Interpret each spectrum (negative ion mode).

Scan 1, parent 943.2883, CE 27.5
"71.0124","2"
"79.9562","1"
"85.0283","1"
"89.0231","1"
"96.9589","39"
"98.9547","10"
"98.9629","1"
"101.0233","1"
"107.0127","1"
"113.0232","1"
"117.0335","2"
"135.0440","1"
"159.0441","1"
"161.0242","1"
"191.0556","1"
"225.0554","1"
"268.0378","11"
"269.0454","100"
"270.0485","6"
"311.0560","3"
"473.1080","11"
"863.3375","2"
Best ion formula, uncertain: C45H51O22-. Confidence 0.65.
Peaks:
- 269.0454 = C15H9O5-
- 268.0378 = C15H8O5-•

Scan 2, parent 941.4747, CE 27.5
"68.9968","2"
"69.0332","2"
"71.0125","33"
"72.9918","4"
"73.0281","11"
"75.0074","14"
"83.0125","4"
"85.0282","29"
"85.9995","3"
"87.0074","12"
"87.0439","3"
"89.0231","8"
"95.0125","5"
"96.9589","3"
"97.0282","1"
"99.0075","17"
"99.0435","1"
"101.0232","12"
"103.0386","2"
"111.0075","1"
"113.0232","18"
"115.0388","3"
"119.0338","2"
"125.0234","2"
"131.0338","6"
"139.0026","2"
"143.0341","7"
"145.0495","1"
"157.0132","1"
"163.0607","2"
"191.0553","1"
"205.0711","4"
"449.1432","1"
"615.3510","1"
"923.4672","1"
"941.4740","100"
No formula scored well. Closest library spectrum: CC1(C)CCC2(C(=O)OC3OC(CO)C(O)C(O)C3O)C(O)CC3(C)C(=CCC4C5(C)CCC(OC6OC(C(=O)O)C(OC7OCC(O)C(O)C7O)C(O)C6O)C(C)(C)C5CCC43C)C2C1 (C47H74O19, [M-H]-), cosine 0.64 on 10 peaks; too weak to name it.

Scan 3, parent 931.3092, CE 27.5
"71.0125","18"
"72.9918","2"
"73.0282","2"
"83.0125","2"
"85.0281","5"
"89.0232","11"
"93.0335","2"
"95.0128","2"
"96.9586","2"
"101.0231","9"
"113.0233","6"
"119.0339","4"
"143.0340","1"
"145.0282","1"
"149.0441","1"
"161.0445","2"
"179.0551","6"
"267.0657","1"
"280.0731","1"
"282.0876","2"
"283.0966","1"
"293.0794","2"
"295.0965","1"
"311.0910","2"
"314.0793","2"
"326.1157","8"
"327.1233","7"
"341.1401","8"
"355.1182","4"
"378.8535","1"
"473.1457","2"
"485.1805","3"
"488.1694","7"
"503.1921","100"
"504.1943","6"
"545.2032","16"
Best ion formula, uncertain: C41H55O24-. Confidence 0.53.
Peaks:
- 545.2032 = C28H33O11-
- 503.1921 = C26H31O10-
- 341.1401 = C20H21O5-

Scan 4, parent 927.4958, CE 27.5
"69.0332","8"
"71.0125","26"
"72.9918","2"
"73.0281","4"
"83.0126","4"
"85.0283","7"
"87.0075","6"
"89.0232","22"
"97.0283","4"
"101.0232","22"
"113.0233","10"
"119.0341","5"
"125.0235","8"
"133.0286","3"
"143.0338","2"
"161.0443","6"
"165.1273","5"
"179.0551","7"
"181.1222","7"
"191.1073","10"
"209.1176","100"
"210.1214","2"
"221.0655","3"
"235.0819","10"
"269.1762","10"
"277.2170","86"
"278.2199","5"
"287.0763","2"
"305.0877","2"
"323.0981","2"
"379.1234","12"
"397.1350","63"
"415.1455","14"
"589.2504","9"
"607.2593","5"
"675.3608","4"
Best ion formula, uncertain: C47H75O18-.

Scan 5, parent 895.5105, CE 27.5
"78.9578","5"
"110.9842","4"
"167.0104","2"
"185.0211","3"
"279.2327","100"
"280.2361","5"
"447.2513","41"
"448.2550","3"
Best ion formula, uncertain: C44H81O14P2-. Confidence 0.60.
Peaks:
- 279.2327 = C18H31O2-

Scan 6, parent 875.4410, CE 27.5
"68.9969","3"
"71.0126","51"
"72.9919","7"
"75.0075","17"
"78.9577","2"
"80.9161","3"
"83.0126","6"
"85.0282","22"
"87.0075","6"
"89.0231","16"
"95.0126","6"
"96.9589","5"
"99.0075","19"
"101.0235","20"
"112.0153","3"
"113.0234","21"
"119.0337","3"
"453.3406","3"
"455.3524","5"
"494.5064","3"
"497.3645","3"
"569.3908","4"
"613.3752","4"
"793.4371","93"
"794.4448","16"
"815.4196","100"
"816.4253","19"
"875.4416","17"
Best ion formula, uncertain: C42H63N6O14-. Confidence 0.53.
Peaks:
- 875.4416 = C42H63N6O14- precursor
- 815.4196 = C40H59N6O12- (loss of C2H4O2)
- 793.4371 = C38H61N6O12- (loss of C4H2O2)
- 455.3524 = C26H43N6O-
- 113.0234 = C3H3N3O2-•

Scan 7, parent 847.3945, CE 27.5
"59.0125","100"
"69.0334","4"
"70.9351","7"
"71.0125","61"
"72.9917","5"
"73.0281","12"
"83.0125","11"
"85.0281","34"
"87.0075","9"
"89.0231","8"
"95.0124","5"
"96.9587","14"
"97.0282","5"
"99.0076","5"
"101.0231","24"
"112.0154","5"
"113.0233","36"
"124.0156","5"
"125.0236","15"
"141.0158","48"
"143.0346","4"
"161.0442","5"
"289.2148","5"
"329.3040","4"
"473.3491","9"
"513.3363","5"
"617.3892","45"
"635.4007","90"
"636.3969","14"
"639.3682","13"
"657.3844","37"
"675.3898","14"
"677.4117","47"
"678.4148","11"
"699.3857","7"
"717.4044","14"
Best ion formula, uncertain: C40H63O19-.

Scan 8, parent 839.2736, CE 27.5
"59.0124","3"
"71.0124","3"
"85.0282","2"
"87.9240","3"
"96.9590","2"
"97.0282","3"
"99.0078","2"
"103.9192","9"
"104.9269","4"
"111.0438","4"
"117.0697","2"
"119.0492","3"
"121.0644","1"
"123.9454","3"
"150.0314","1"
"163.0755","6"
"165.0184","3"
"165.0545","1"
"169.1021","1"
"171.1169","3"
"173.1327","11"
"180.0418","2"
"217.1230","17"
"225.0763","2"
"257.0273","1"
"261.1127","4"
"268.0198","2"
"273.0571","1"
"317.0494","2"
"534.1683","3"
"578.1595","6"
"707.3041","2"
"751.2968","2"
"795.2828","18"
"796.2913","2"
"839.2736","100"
Small ions: 150.0314 C6H4N3O2-. No formula scored well. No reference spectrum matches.

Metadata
Organism listed for the study: Taraxacum mongolicum
Mass spectrometer: Q Exactive
Study: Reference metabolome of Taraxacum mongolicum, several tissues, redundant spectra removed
